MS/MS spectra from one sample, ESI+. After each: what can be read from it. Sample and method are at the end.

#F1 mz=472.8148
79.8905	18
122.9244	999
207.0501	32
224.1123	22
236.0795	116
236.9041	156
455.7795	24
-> Reads as inorganic or metal-containing ion. Estimated probability 0.80. RT = 1.2 min

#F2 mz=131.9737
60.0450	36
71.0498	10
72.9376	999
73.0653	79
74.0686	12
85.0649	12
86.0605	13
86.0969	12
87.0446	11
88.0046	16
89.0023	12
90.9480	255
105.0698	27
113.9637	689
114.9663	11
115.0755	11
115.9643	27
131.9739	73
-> Reads as inorganic or metal-containing ion. Estimated probability 0.80. RT = 0.4 min

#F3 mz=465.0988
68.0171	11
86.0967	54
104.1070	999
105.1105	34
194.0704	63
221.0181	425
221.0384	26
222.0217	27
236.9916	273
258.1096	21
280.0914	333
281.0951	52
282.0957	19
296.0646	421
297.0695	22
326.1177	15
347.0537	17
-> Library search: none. No confident formula. By mass alone: 104.1070 C5H14NO+, 86.0967 C5H12N+. Possible markers: 104.1070 (choline). RT = 1.4 min

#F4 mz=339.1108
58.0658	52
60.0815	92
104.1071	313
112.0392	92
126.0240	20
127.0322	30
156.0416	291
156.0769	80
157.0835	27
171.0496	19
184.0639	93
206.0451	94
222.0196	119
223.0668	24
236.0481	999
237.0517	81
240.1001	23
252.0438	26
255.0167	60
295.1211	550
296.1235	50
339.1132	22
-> Ion formula probably C14H19N4O4S+. Estimated probability 0.57. RT = 1.5 min.
Peak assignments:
  m/z 58.0658 C3H8N+
  m/z 60.0815 C3H10N+
  m/z 104.1071 C5H14NO+
  m/z 112.0392 C5H6NO2+
  m/z 156.0416 C7H8O4+•
  m/z 156.0769 C6H10N3O2+
  m/z 184.0639 C5H14NO4S+
  m/z 206.0451 C10H8NO4+
  m/z 222.0196 C8H6N4O2S+•
  m/z 236.0481 C10H10N3O2S+
  m/z 255.0167 C8H7N4O4S+ (loss of C6H12)
  m/z 295.1211 C13H19N4O2S+ (loss of CO2)
  m/z 339.1132 precursor

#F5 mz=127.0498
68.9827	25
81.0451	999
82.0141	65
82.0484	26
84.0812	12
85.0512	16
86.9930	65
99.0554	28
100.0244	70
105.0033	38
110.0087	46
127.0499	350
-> Likely formula C5H6N2O2 ([M+H]+, ion C5H7N2O2+). A better scan would help confirm this. Estimated probability 0.93. RT = 1.3 min.
Peak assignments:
  m/z 81.0451 C4H5N2+ (loss of CH2O2)
  m/z 127.0499 precursor
Possible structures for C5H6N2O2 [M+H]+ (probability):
  4-imidazoleacetic acid, O=C(O)Cc1cnc[nH]1: 0.46
  something else: 0.54

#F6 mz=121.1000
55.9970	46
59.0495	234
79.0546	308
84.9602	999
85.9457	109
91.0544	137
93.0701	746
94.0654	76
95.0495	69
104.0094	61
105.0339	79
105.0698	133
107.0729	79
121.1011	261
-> The ion is C9H13+. Possibly formed in the source. RT = 0.9 min

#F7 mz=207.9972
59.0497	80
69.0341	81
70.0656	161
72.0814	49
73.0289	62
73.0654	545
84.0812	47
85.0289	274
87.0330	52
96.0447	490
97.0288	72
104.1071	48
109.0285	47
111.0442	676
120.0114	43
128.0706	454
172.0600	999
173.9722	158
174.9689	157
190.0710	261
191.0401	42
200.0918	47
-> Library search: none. No confident formula. RT = 1.4 min

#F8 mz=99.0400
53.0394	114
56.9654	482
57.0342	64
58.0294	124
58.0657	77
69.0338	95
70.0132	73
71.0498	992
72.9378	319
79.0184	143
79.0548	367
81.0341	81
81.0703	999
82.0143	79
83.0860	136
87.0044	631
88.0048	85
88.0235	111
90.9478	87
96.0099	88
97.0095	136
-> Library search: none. No confident formula. RT = 1.0 min

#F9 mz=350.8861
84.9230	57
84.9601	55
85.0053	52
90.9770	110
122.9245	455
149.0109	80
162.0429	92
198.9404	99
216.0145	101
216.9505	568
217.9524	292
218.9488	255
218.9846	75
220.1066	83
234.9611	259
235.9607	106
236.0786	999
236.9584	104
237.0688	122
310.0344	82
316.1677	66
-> Reads as inorganic or metal-containing ion. Estimated probability 0.65. RT = 1.2 min

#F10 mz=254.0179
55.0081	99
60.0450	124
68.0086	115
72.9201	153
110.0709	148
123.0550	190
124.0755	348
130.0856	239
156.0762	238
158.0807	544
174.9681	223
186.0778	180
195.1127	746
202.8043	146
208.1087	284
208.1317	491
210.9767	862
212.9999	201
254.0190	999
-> Ion formula probably C5H14KNO6P+. Another ion of the same compound would help confirm this. RT = 1.4 min

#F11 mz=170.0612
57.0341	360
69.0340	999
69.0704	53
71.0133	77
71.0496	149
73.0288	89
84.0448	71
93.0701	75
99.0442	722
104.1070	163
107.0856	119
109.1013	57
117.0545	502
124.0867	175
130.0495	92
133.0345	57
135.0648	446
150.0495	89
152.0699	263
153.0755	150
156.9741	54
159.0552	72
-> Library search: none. No confident formula. By mass alone: 124.0867 C6H10N3+, 107.0856 C8H11+, 93.0701 C7H9+. RT = 1.5 min

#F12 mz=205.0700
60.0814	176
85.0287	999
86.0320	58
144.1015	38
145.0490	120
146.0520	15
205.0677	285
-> Ion formula probably C8H13O6+. Estimated probability 0.56. RT = 1.4 min.
Peak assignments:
  m/z 85.0287 C4H5O2+
  m/z 145.0490 C6H9O4+ (loss of C2H4O2)

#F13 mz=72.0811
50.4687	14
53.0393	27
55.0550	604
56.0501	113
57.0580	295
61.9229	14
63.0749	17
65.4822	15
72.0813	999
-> Likely formula C4H9N ([M+H]+, ion C4H10N+). Estimated probability 0.90. RT = 1.5 min.
Peak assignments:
  m/z 55.0550 C4H7+ (loss of NH3)
  m/z 56.0501 C3H6N+ (loss of CH4)
  m/z 72.0813 precursor
Possible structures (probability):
  Pyrrolidine, C1CCNC1 as [M+H]+: 0.42
  1-amino-2-methylpropan-2-ol, CC(C)(O)CN as [M+H-H2O]+: 0.05
  something else: 0.53

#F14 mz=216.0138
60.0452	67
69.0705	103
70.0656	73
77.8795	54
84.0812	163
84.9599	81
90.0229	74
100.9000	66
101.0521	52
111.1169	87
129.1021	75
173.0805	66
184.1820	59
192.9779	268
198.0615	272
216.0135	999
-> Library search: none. No confident formula. By mass alone: 60.0452 C2H6NO+. RT = 1.3 min

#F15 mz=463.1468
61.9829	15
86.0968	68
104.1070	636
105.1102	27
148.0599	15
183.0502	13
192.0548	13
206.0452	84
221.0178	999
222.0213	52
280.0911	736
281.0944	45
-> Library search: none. No confident formula. By mass alone: 104.1070 C5H14NO+, 86.0968 C5H12N+. Possible markers: 104.1070 (choline). RT = 1.5 min

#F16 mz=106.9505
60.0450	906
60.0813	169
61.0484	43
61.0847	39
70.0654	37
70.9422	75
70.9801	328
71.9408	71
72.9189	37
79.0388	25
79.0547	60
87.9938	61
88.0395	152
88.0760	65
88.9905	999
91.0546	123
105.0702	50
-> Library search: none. No confident formula. RT = 1.3 min

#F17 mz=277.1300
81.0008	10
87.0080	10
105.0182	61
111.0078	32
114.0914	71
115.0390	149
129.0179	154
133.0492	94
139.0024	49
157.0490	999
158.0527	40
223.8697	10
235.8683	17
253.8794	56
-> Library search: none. No confident formula. By mass alone: 115.0390 C5H7O3+, 114.0914 C6H12NO+, 105.0182 C3H5O4+. RT = 1.0 min

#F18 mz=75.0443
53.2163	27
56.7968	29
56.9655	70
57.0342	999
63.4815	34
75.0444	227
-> Likely formula C3H6O2 ([M+H]+, ion C3H7O2+). Estimated probability 0.98. RT = 1.5 min.
Peak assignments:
  m/z 57.0342 C3H5O+ (loss of H2O)
  m/z 75.0444 precursor
Possible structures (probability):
  propionate, CCC(=O)O as [M+H]+: 0.30
  Reuterin, O=CCCO as [M+H]+: 0.13
  Hydroxyacetone, CC(=O)CO as [M+H]+: 0.11
  Glycerol, OCC(O)CO as [M+H-H2O]+: 0.05
  something else: 0.41

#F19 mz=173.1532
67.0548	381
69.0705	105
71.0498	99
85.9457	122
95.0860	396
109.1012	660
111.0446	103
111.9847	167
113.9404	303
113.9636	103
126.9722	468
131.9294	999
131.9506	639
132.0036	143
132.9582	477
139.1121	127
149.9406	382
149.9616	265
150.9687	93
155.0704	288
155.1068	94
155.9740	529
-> Likely formula C10H20O2 ([M+H]+, ion C10H21O2+). Some main peaks are unassigned, so the spectrum may be mixed. RT = 0.4 min

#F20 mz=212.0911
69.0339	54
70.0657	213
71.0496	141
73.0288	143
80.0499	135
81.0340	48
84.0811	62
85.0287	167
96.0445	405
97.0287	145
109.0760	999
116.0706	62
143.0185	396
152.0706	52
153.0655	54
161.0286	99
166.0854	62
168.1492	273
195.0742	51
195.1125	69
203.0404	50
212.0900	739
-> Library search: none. No confident formula. Neutral losses: C5H8O4 to 80.0499. By mass alone: 152.0706 C8H10NO2+, 116.0706 C5H10NO2+, 109.0760 C6H9N2+, 97.0287 C5H5O2+, 96.0445 C5H6NO+, 85.0287 C4H5O2+, 84.0811 C5H10N+, 80.0499 C5H6N+, 73.0288 C3H5O2+, 71.0496 C4H7O+, 70.0657 C4H8N+, 69.0339 C4H5O+. Possible markers: 70.0657 (proline immonium). RT = 1.4 min

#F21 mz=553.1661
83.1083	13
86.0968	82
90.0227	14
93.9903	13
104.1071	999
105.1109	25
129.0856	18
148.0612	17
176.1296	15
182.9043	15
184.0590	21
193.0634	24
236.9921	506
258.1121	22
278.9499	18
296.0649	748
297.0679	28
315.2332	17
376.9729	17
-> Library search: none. No confident formula. By mass alone: 104.1071 C5H14NO+, 86.0968 C5H12N+. Possible markers: 104.1071 (choline). RT = 1.4 min

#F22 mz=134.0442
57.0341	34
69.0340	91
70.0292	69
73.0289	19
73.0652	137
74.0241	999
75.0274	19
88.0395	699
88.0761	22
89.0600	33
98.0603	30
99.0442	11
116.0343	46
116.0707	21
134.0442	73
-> Likely Aspartic acid, NC(CC(=O)O)C(=O)O (C4H7NO4, [M+H]+). Estimated probability 0.81. RT = 1.5 min.
Peak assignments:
  m/z 70.0292 C3H4NO+ (loss of CH2O2 + H2O)
  m/z 74.0241 C2H4NO2+ (loss of C2H4O2)
  m/z 88.0395 C3H6NO2+ (loss of CH2O2)
  m/z 116.0343 C4H6NO3+ (loss of H2O)
  m/z 134.0442 precursor
Possible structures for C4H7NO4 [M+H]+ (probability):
  Aspartic acid, NC(CC(=O)O)C(=O)O: 0.81
  something else: 0.19

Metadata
The study covers: Bacteria, Fungi
Acquired on: Q Exactive Plus
Study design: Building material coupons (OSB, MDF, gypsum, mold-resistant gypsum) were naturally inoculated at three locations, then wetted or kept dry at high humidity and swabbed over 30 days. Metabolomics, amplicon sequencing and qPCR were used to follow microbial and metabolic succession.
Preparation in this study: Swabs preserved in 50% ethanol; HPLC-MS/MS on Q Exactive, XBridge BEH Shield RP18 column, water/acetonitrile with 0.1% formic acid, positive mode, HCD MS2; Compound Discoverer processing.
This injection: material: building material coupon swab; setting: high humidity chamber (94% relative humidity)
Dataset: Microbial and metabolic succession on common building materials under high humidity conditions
